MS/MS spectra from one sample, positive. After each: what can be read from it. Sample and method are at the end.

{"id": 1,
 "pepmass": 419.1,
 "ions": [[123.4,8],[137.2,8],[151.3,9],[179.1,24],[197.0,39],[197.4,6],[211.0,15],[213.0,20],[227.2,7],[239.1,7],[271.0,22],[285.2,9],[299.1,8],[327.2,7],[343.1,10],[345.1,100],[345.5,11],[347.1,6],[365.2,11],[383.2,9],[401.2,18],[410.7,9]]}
Tentative composition C21H23O9+. This spectrum alone may not be enough to confirm it. RT 15.3 min.

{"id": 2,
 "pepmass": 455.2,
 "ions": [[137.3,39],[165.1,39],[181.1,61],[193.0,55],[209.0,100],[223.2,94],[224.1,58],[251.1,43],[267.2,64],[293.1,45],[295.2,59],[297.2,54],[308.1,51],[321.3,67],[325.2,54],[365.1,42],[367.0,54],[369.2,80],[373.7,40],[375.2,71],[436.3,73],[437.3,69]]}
Tentative composition C26H31O7+. This spectrum alone may not be enough to confirm it. RT 23.2 min.

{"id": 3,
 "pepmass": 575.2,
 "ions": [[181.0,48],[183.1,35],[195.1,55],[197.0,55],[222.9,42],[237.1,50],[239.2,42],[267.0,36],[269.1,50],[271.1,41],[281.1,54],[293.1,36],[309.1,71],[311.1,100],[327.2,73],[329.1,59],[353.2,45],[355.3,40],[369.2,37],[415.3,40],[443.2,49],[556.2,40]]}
Tentative composition C27H36NaO12+. This spectrum alone may not be enough to confirm it. RT 24.9 min.

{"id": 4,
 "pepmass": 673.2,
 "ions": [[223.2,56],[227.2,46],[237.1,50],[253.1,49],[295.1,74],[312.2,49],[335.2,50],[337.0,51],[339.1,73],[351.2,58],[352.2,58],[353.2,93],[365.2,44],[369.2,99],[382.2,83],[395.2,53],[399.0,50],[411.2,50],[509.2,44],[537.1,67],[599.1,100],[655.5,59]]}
Tentative composition C32H42NaO14+. This spectrum alone may not be enough to confirm it. RT 26.3 min.
Candidates for C32H42O14 [M+Na]+, with the chance of each: 19% COc1cc(C(O)C(CO)Oc2c(OC)cc(C(O)C(CO)Oc3c(OC)cc(CC(O)CO)cc3OC)cc2OC)ccc1O; 3% COc1cc(C(O)C(CO)Oc2c(OC)cc(C(O)C(CO)Oc3c(OC)cc(C(C)O)cc3OC)cc2OC)cc(OC)c1O (in silico); 78% other

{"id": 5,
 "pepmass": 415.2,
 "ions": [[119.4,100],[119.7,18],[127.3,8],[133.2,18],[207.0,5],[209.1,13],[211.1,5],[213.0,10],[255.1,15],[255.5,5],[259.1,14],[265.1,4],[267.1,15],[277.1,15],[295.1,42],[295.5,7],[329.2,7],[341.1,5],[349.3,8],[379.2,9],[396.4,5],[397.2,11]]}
Tentative composition C23H27O7+. This spectrum alone may not be enough to confirm it. RT 28.2 min.

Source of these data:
Source: Heteropterys umbellata
Acquired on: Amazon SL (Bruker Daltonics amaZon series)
Run details: material: leaves; extract: ethanol-water (4:1); method: LC-MS/MS positive ESI, C18, ion trap; setting: Minas Gerais, Brazil
Title: Heteropterys umbellata (Malpighiaceae) plant extracts
